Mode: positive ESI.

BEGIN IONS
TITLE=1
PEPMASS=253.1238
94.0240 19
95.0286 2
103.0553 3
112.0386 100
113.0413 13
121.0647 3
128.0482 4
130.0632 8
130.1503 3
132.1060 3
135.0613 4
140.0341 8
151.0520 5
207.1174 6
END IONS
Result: Candidate ion formulas, none certain: C9H21N2O4S+ (score 0.17, explains 71%). Eluted at 958 s.

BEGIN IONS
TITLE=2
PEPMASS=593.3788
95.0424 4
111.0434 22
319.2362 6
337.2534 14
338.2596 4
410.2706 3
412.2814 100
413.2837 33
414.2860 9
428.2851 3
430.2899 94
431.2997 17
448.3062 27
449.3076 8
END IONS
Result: Likely formula C32H49NO8 ([M+NH4]+, ion C32H53N2O8+). Class: Steroids and steroid derivatives. Eluted at 961 s.
Peak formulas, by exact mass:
  448.3062 C26H42NO5+
  412.2814 C26H38NO3+
  319.2362 C19H31N2O2+
  111.0434 C6H7O2+

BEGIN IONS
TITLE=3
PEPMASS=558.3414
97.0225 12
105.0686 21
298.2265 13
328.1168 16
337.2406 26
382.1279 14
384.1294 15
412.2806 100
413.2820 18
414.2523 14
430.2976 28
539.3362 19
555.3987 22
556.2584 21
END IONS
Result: Ion formula probably C32H48NO7+. Eluted at 962 s.
Peak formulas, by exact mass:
  430.2976 C26H40NO4+
  412.2806 C26H38NO3+
  328.1168 C18H18NO5+
  105.0686 C8H9+

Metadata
Organism: Bacteria (unidentified marine isolate)
Acquired on: micrOTOF-Q II
Preparation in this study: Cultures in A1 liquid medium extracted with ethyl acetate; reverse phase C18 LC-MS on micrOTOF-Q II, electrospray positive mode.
Extract: ethyl acetate
Method: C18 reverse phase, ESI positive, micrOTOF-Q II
Insecticidal activity class: C
Material: bacterial culture extract
Medium: A1 liquid medium
Project: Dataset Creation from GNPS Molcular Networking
